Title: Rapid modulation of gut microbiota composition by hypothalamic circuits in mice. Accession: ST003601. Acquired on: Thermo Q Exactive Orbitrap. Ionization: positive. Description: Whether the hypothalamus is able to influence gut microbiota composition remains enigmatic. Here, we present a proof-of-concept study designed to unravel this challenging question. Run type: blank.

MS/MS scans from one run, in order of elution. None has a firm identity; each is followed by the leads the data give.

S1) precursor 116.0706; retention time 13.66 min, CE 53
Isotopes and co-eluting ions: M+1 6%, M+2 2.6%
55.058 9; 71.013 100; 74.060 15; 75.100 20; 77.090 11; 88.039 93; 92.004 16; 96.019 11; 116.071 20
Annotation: C5H10NO2+; most likely C5H9NO2 as [M+H]+. No structure assigned. Confidence 0.89.
Peak formulas, by exact mass: 71.013 = C3H3O2+ (loss of C2H7N) | 74.060 = C3H8NO+ (loss of C2H2O) | 88.039 = C3H6NO2+ (loss of C2H4) | 116.071 = C5H10NO2+ precursor
Ranked candidates for C5H9NO2 [M+H]+: 3-ethoxyprop-2-enamide, CCOC=CC(N)=O: 0.11 | none of these: 0.89

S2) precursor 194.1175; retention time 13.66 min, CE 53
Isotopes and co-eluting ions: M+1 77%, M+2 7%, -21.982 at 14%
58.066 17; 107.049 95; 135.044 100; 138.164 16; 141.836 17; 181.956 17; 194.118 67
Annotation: Mass differences fit C3H9N to 135.044.

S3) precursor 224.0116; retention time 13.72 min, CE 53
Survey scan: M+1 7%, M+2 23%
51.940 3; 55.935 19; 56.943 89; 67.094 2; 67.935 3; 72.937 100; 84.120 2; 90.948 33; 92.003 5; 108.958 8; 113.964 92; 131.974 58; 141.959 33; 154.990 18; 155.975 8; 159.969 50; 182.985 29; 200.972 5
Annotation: Reads as inorganic or metal-containing ion. Confidence 0.80.

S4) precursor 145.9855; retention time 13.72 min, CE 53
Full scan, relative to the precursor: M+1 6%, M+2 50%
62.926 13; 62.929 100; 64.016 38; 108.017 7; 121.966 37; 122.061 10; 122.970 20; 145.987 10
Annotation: Reads as inorganic or metal-containing ion. Confidence 0.65.

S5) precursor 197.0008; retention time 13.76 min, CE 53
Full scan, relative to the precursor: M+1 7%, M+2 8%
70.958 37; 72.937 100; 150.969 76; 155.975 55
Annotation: Reads as inorganic or metal-containing ion. Confidence 0.65.

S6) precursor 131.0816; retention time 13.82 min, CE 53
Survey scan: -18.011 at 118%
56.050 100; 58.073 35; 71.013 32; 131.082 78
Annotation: C5H11N2O2+; most likely C5H10N2O2 as [M+H]+. No structure assigned. Confidence 0.84.
Peak formulas, by exact mass: 56.050 = C3H6N+ (loss of C2H5NO2) | 71.013 = C3H3O2+ (loss of C2H8N2) | 131.082 = C5H11N2O2+ precursor

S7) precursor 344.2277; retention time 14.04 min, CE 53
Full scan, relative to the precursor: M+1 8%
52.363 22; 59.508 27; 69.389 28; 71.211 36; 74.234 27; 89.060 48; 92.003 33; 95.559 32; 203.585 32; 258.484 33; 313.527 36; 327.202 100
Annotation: [M+NH4]+ of C14H30O8: heptaethylene glycol, OCCOCCOCCOCCOCCOCCOCCO. Much of the strong signal is not assigned to this ion.

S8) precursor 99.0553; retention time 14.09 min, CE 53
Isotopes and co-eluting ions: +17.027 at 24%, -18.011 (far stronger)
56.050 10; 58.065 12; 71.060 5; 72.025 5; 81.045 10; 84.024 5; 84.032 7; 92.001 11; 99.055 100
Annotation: C4H7N2O+; most likely C4H6N2O as [M+H]+. No structure assigned.

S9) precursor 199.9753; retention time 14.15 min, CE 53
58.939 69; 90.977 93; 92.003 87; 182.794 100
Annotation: Reads as inorganic or metal-containing ion. Confidence 0.65.

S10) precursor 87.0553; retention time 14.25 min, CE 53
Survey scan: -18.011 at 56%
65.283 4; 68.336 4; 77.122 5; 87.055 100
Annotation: Composition C3H7N2O+; not identified further. May be an in-source fragment.

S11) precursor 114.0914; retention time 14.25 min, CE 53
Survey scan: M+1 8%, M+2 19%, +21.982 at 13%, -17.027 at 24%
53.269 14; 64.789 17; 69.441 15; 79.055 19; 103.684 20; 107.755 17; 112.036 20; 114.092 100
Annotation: Composition C6H12NO+; not identified further. Another ion of the same compound would help confirm this.

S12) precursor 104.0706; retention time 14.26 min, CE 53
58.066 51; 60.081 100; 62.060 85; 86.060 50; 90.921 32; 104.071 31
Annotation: C4H10NO2+; most likely C4H9NO2 as [M+H]+. No structure assigned. This scan alone may not settle the call. Confidence 0.83. The spectrum may be mixed.
Peak formulas, by exact mass: 58.066 = C3H8N+ (loss of CH2O2) | 60.081 = C3H10N+ (loss of CO2) | 62.060 = C2H8NO+ (loss of C2H2O) | 86.060 = C4H8NO+ (loss of H2O) | 104.071 = C4H10NO2+ precursor

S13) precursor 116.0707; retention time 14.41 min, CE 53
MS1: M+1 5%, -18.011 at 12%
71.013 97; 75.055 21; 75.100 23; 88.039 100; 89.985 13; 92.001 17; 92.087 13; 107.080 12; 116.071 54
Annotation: [M+H]+ of C5H9NO2, probably Proline, O=C(O)C1CCCN1. This scan alone may not settle the call. Confidence 0.76.
Peak formulas, by exact mass: 71.013 = C3H3O2+ (loss of C2H7N) | 88.039 = C3H6NO2+ (loss of C2H4) | 116.071 = C5H10NO2+ precursor
Ranked candidates for C5H9NO2 [M+H]+: Proline, O=C(O)C1CCCN1: 0.76 | none of these: 0.24

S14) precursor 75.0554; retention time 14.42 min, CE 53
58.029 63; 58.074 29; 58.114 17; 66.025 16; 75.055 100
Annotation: Tentative composition C2H7N2O+. Confidence 0.68. The spectrum may be mixed.
Peak formulas, by exact mass: 58.029 = C2H4NO+ (loss of NH3) | 75.055 = C2H7N2O+ precursor
Ranked candidates for C2H6N2O [M+H]+: Acethydrazide, CC(=O)NN: 0.25 | Glycinamide, NCC(N)=O: 0.04 | none of these: 0.71

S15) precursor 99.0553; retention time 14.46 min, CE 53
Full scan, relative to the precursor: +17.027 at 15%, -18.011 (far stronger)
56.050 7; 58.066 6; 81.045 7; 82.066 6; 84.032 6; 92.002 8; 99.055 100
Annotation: C4H7N2O+; most likely C4H6N2O as [M+H]+. No structure assigned. Confidence 0.74.
Peak formulas, by exact mass: 56.050 = C3H6N+ (loss of HNCO) | 81.045 = C4H5N2+ (loss of H2O) | 99.055 = C4H7N2O+ precursor

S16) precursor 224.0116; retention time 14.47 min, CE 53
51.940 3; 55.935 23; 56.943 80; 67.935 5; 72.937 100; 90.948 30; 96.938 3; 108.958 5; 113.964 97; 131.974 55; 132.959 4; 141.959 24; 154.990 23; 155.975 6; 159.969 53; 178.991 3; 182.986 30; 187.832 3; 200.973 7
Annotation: Reads as inorganic or metal-containing ion. Confidence 0.80. The spectrum may be mixed.

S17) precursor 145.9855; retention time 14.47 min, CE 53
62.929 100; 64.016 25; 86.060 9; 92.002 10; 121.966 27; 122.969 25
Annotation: Reads as inorganic or metal-containing ion. Confidence 0.80.

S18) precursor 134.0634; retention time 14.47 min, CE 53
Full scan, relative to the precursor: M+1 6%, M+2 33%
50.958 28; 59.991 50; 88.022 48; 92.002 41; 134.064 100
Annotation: C5H12NOS+; most likely C5H11NOS as [M+H]+. No structure assigned. Confidence 0.74.
Peak formulas, by exact mass: 59.991 = CH2NS+ (loss of C4H10O) | 88.022 = C3H6NS+ (loss of C2H6O) | 134.064 = C5H12NOS+ precursor

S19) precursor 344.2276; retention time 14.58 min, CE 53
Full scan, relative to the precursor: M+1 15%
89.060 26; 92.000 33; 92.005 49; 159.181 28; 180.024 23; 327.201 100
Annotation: Tentative composition C14H34NO8+. This spectrum alone may not be enough to confirm it. Much of the strong signal is not assigned to this ion.
